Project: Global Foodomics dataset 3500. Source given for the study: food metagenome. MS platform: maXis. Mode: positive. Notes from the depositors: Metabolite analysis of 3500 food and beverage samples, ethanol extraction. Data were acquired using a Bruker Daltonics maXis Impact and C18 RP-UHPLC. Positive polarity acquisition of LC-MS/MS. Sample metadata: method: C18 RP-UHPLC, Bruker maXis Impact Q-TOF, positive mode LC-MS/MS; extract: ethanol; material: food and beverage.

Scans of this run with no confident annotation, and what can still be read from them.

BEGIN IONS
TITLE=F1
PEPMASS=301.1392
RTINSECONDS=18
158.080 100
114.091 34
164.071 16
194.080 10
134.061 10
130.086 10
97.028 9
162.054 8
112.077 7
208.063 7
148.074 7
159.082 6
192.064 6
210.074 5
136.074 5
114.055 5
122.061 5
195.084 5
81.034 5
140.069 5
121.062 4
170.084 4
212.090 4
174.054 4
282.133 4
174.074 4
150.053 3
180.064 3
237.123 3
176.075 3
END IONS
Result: Best ion formula, uncertain: C11H22N2NaO6+. This ion alone may not settle the call. (p = 0.57).
Fragment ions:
210.074: C8H13NNaO4+ (C3H9NO2 lost)
194.080: C10H12NO3+
192.064: C10H10NO3+
164.071: C9H10NO2+
162.054: C9H8NO2+
158.080: C7H12NO3+
148.074: C9H10NO+
140.069: C7H10NO2+
136.074: C8H10NO+
134.061: C8H8NO+
130.086: C6H12NO2+
121.062: C6H10NaO+
114.091: C6H12NO+
114.055: C5H8NO2+
97.028: C5H5O2+
81.034: C5H5O+

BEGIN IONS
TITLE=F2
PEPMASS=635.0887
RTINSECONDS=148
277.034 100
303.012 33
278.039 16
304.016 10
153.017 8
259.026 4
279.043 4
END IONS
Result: C27H23O18+; most likely C27H22O18 as [M+H]+. No structure assigned. Class: Tannins. (p = 0.96).
Fragment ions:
277.034: C13H9O7+
153.017: C7H5O4+
Ranked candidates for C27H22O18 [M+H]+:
Corilagin, O=C(OC1OC2COC(=O)c3cc(O)c(O)c(O)c3-c3c(cc(O)c(O)c3O)C(=O)OC(C2O)C1O)c1cc(O)c(O)c(O)c1: 0.30
Strictinin, O=C(OC1OC2COC(=O)c3cc(O)c(O)c(O)c3-c3c(cc(O)c(O)c3O)C(=O)OC2C(O)C1O)c1cc(O)c(O)c(O)c1: 0.09
O=C(OC(C(=O)CO)C1OC(=O)c2cc(O)c(O)c(O)c2-c2c(cc(O)c(O)c2O)C(=O)OCC1O)c1cc(O)c(O)c(O)c1: 0.03
not listed: 0.58

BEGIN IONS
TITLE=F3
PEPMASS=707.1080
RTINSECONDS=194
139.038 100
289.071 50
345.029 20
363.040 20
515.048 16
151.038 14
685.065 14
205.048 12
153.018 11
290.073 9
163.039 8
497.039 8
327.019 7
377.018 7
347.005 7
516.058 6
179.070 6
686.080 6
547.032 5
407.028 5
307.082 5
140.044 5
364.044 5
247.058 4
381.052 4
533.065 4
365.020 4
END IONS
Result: Tentative formulas, best first: C30H27O20+ (score 0.54, explains 92%). If right, neutral C30H26O20, [M+H]+. If C30H27O20+: peaks explained: 547.032 C23H15O16+, 515.048 C16H19O19+, 497.039 C16H17O18+, 407.028 C10H15O17+, 377.018 C9H13O16+, 363.040 C9H15O15+, 345.029 C9H13O14+, 327.019 C9H11O13+, 307.082 C15H15O7+, 289.071 C15H13O6+, 247.058 C13H11O5+, 205.048 C11H9O4+, 179.070 C10H11O3+, 163.039 C9H7O3+, 153.018 C7H5O4+, 151.038 C8H7O3+, 139.038 C7H7O3+.

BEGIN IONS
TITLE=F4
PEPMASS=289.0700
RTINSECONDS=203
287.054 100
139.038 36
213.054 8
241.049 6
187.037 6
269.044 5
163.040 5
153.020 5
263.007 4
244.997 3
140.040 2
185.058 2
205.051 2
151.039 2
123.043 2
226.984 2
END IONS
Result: C15H13O6+; most likely C15H12O6 as [M+H]+. No structure assigned.

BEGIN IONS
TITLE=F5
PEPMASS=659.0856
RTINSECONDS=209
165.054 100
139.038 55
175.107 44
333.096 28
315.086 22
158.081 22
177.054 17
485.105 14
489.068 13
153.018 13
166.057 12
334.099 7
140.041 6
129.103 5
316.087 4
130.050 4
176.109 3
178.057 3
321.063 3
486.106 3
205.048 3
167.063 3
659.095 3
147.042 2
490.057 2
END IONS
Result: Tentatively 1,2,6-Trigalloylglucose, O=C(OCC1OC(OC(=O)c2cc(O)c(O)c(O)c2)C(OC(=O)c2cc(O)c(O)c(O)c2)C(O)C1O)c1cc(O)c(O)c(O)c1 or a related isomer (C27H24O18, [M+Na]+). (p = 0.53).
Fragment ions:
333.096: C17H17O7+
315.086: C17H15O6+
177.054: C10H9O3+
165.054: C9H9O3+
153.018: C7H5O4+
139.038: C7H7O3+

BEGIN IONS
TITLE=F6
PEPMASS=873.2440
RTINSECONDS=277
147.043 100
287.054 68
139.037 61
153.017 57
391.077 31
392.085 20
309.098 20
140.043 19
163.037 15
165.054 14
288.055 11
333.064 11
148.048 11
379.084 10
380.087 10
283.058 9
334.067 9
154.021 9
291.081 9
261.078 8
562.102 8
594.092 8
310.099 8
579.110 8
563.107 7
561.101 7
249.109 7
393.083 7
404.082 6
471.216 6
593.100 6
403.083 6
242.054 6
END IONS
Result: Tentatively CC1OC(Oc2cc(O)c3c(=O)c(OC4OCC(O)C(O)C4OC4OC(COC(=O)C=Cc5ccc(O)cc5)C(O)C(O)C4O)c(-c4ccc(O)cc4)oc3c2)C(O)C(O)C1O or a related isomer (C41H44O21, [M+H]+). Class: Flavonoids. (p = 0.51).
Fragment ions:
593.100: C22H25O19+
579.110: C29H23O13+
563.107: C18H27O20+
561.101: C29H21O12+
471.216: C30H31O5+
392.085: C22H16O7+•
391.077: C22H15O7+
379.084: C14H19O12+
333.064: C9H17O13+
309.098: C15H17O7+
287.054: C15H11O6+
283.058: C16H11O5+
165.054: C9H9O3+
153.017: C7H5O4+
147.043: C9H7O2+

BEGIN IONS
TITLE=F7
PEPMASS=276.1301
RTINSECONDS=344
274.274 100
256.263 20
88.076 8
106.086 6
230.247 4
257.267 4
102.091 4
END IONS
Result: Small ions: 106.086 C4H12NO2+, 88.076 C4H10NO+.

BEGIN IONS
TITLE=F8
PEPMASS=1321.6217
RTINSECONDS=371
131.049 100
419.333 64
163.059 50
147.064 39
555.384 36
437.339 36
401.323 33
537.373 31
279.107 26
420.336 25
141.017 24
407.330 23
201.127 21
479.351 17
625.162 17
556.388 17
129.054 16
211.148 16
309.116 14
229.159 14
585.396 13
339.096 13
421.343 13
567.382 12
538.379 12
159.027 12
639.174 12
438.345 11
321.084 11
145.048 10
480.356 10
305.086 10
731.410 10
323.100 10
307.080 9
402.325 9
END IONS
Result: Tentatively Assamsaponin J, CC(=O)OC1C(OC(=O)C=Cc2ccccc2)C2(CO)C(OC(C)=O)CC3(C)C(=CCC4C5(C)CCC(OC6OC(C(=O)O)C(O)C(OC7OCC(O)C(O)C7OC7OC(C)C(O)C(O)C7O)C6OC6OC(CO)C(O)C(O)C6O)C(C)(C)C5CCC43C)C2CC1(C)C or a related isomer (C66H96O27, [M+H]+). Class: Prenol lipids. (p = 0.51).
Fragment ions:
480.356: C32H48O3+•
479.351: C32H47O3+
437.339: C30H45O2+
421.343: C30H45O+
419.333: C23H47O6+
407.330: C29H43O+
401.323: C23H45O5+
309.116: C12H21O9+
307.080: C15H15O7+
305.086: C12H17O9+
279.107: C11H19O8+
229.159: C16H21O+
211.148: C16H19+
201.127: C14H17O+
163.059: C6H11O5+
159.027: C6H7O5+
147.064: C6H11O4+
141.017: C6H5O4+
131.049: C9H7O+
129.054: C6H9O3+
Ranked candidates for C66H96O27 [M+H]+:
Assamsaponin J, CC(=O)OC1C(OC(=O)C=Cc2ccccc2)C2(CO)C(OC(C)=O)CC3(C)C(=CCC4C5(C)CCC(OC6OC(C(=O)O)C(O)C(OC7OCC(O)C(O)C7OC7OC(C)C(O)C(O)C7O)C6OC6OC(CO)C(O)C(O)C6O)C(C)(C)C5CCC43C)C2CC1(C)C: 0.35
not listed: 0.65

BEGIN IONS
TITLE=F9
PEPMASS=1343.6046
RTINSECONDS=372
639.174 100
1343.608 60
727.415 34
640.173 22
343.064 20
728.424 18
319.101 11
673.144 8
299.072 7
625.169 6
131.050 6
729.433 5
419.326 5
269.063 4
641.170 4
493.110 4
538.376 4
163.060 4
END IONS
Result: Best ion formula, uncertain: C66H96NaO27+. This ion alone may not settle the call. Some main peaks are unassigned, so the spectrum may be mixed.

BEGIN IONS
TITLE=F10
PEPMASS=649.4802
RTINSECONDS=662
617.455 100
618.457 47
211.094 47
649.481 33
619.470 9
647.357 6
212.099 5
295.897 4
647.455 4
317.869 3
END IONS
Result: C40H66NaO5+; most likely C40H66O5 as [M+Na]+. No structure assigned. Class: Prenol lipids. (p = 0.89).
Fragment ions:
649.481: precursor
619.470: C39H64NaO4+ (CH2O lost)
617.455: C39H62NaO4+ (CH4O lost)
211.094: C9H16NaO4+
